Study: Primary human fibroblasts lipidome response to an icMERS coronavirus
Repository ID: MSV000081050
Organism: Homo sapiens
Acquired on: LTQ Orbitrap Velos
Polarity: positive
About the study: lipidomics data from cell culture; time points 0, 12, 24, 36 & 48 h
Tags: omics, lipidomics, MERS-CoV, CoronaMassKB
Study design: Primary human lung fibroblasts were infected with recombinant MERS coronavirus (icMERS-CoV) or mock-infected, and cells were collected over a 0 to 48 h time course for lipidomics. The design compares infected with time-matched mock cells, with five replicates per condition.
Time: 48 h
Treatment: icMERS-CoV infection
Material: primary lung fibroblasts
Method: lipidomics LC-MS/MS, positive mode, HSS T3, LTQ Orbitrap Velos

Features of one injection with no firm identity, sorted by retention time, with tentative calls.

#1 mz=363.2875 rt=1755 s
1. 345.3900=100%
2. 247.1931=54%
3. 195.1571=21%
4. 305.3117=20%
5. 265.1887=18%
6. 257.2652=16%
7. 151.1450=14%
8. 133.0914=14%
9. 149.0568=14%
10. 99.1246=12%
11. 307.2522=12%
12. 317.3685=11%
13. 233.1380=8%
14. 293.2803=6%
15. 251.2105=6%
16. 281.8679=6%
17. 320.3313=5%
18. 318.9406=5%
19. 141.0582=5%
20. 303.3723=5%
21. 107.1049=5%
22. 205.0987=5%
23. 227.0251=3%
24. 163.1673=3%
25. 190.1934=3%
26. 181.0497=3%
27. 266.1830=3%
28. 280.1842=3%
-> Tentative composition C21H40NaO3+. This ion alone may not settle the call. Much of the strong signal is not assigned to this ion.

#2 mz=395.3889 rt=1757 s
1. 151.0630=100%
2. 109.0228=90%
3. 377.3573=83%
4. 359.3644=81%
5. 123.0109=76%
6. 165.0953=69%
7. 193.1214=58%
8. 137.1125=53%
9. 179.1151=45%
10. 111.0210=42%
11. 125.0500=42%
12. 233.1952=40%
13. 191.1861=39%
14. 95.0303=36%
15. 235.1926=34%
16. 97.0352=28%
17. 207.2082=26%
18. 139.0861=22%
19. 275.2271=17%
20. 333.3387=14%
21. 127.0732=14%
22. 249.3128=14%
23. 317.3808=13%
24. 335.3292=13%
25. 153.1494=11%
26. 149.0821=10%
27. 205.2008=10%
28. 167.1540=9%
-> Composition C26H51O2+; not identified further. A better scan would help confirm this. Much of the strong signal is not assigned to this ion.

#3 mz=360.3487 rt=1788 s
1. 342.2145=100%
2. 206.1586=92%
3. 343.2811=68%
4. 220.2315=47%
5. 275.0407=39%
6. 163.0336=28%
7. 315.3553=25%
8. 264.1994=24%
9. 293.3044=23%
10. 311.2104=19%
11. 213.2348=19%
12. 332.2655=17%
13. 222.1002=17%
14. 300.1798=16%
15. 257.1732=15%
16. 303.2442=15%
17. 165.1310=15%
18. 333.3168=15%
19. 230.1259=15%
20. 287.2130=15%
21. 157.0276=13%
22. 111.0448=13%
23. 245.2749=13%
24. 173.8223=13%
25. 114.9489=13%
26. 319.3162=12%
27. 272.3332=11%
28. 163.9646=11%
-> Tentative composition C21H46NO3+. A better scan would help confirm this.

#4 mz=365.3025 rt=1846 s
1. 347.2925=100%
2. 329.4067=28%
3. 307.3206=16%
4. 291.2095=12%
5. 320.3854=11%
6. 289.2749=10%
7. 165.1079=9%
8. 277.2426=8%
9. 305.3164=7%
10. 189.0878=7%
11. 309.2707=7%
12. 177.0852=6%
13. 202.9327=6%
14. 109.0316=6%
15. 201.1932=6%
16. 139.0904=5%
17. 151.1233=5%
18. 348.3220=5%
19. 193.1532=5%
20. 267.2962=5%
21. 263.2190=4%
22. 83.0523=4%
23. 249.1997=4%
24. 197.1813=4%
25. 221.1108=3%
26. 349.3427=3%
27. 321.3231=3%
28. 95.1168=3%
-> Losses from the precursor: H2O to 347.2925. Fragments with one fitting formula: 151.1233 C9H15N2+. Candidate ion formulas, none certain: C18H41N2O5+, score 0.30. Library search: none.

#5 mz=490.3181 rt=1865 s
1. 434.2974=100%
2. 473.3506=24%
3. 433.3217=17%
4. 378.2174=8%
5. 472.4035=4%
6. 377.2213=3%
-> Tentative composition C29H46O4P+. What was isolated is the M+1 isotope of that ion. Estimated probability 0.61.

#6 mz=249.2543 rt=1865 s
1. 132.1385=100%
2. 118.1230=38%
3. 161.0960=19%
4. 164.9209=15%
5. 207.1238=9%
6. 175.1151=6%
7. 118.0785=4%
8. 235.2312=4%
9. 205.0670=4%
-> Fragments with one fitting formula: 132.1385 C7H18NO+, 118.1230 C6H16NO+. Formula: undetermined. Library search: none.

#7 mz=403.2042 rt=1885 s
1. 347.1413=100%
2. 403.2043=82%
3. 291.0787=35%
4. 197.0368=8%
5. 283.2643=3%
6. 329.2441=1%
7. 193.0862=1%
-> Tentative composition C23H32O4P+. Estimated probability 0.60.
Fragment ions: 403.2043 C23H32O4P+ (precursor); 347.1413 C19H24O4P+ (loss of C4H8); 291.0787 C15H16O4P+; 197.0368 C9H10O3P+
Ranked candidates for C23H31O4P [M+H]+: Cc1cc2c(c(C(C)(C)C)c1)OP(=O)(O)Oc1c(cc(C)cc1C(C)(C)C)C2 16%; other 84%

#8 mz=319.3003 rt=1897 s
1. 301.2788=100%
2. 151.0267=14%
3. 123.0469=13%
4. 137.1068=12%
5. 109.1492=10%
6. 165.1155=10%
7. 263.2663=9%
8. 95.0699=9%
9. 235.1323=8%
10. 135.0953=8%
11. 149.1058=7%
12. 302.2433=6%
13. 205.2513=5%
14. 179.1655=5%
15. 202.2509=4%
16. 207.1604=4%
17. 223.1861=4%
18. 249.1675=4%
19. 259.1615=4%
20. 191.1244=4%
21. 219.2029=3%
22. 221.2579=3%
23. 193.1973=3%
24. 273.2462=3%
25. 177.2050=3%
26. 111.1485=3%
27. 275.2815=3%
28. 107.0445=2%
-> Composition C22H39O+; not identified further. A better scan would help confirm this. Much of the strong signal is not assigned to this ion.

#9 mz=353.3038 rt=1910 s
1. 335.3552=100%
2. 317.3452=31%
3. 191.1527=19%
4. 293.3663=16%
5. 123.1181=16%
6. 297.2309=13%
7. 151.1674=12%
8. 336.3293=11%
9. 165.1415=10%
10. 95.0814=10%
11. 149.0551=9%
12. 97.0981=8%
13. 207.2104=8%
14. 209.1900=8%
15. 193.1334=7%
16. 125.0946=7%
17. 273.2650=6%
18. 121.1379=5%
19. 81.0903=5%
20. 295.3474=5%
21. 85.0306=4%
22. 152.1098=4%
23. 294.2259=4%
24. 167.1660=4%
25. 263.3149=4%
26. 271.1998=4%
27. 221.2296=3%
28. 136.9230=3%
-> Tentative composition C22H41O3+. A better scan would help confirm this. Much of the strong signal is not assigned to this ion.

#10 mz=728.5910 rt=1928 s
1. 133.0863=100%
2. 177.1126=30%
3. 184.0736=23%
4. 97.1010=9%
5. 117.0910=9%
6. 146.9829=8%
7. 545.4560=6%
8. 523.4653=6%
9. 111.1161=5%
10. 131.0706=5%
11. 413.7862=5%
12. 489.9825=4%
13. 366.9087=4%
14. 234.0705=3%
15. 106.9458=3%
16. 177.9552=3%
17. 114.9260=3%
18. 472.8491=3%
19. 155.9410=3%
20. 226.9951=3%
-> [M+NH4]+ of C38H78O11; a weak lead is CCCCCCCCCCCCCCCCCCOCCOCCOCCOCCOCCOCCOCCOCCOCCOCCO or something close to it. Estimated probability 0.52.
Fragment ions: 184.0736 C9H12O4+•; 131.0706 C6H11O3+; 117.0910 C6H13O2+; 111.1161 C8H15+; 97.1010 C7H13+
Ranked candidates for C38H78O11 [M+NH4]+: CCCCCCCCCCCCCCCCCCOCCOCCOCCOCCOCCOCCOCCOCCOCCOCCO 42%; other 58%

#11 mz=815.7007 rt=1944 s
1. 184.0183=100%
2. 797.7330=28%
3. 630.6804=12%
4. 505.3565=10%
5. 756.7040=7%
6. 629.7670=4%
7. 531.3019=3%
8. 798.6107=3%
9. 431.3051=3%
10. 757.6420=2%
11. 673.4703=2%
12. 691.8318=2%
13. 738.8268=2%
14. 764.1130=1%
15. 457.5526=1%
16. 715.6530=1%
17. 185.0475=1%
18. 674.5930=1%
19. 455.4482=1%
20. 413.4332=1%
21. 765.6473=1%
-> Tentative composition C47H96N2O6P+.

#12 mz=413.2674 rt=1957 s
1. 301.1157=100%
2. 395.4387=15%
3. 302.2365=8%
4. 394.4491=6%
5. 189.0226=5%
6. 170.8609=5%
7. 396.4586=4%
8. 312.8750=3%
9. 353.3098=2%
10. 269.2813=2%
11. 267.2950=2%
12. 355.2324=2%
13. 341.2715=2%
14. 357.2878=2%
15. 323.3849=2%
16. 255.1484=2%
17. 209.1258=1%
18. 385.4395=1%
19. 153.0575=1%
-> Tentative composition C24H38NaO4+. A better scan would help confirm this. Much of the strong signal is not assigned to this ion.

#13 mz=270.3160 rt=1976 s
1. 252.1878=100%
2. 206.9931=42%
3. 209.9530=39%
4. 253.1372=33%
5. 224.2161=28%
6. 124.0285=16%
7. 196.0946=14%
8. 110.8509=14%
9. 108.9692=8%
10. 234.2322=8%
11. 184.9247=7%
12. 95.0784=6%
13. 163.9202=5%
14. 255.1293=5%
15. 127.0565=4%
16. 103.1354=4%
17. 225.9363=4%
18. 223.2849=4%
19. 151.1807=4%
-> Composition C18H40N+; not identified further. Much of the strong signal is not assigned to this ion.

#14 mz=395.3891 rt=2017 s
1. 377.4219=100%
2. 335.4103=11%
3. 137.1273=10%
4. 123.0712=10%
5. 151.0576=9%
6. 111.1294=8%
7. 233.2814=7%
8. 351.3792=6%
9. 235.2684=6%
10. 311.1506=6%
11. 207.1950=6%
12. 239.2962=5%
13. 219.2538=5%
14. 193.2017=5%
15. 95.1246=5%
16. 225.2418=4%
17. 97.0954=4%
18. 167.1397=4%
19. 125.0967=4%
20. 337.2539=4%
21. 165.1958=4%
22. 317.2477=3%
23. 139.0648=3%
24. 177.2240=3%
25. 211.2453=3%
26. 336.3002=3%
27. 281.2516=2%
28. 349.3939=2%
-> Composition C26H51O2+; not identified further. A better scan would help confirm this. Much of the strong signal is not assigned to this ion.

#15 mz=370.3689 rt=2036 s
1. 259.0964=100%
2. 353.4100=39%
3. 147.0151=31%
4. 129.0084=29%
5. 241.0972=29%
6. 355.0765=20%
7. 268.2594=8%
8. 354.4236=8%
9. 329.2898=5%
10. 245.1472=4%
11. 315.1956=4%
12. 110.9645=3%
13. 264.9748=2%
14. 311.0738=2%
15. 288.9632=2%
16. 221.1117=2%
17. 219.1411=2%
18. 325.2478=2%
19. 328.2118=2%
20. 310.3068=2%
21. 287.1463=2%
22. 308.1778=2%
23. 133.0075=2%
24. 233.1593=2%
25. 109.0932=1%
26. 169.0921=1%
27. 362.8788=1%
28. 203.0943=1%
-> Tentative composition C23H48NO2+. Much of the strong signal is not assigned to this ion.

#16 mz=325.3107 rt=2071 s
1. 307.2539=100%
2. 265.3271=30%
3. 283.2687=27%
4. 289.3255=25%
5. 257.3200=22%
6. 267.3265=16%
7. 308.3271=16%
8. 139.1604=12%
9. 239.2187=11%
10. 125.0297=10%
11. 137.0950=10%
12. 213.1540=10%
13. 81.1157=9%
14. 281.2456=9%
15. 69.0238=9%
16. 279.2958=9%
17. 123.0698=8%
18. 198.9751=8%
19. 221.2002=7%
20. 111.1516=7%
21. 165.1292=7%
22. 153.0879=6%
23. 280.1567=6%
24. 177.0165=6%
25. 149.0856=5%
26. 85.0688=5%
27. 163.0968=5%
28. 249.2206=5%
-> Composition C21H41O2+; not identified further. A better scan would help confirm this. Much of the strong signal is not assigned to this ion.

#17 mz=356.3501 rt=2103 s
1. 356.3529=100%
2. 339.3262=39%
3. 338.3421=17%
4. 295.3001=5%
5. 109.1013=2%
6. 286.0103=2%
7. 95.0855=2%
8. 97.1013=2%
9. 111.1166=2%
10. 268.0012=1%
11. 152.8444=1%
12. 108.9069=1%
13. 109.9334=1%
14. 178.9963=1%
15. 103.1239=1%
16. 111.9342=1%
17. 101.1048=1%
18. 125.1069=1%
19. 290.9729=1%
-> Fragments with one fitting formula: 109.1013 C8H13+, 95.0855 C7H11+. Formula: undetermined. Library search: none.

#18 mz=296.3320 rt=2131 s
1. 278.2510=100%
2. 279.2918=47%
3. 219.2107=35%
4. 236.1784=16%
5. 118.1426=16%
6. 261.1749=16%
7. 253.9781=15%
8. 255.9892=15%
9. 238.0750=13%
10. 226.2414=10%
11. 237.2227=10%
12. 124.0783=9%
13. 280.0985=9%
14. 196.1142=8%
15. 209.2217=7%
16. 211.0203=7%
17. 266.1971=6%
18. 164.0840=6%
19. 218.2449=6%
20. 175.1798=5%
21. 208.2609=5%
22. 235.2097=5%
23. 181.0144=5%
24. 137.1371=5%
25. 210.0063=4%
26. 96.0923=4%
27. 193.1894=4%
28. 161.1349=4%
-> Tentative composition C20H42N+. Much of the strong signal is not assigned to this ion.

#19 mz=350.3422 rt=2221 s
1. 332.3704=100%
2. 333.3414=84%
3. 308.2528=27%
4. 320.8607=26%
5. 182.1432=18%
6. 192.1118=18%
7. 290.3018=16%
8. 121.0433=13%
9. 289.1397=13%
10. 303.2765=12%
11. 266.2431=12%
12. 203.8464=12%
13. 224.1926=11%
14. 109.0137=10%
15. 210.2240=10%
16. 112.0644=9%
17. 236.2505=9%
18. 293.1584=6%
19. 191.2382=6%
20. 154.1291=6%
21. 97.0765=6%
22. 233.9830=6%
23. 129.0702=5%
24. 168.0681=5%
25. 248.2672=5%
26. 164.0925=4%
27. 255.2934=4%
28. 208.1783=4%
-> Fragments with one fitting formula: 129.0702 C10H9+, 97.0765 C5H9N2+. Formula: undetermined. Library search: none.
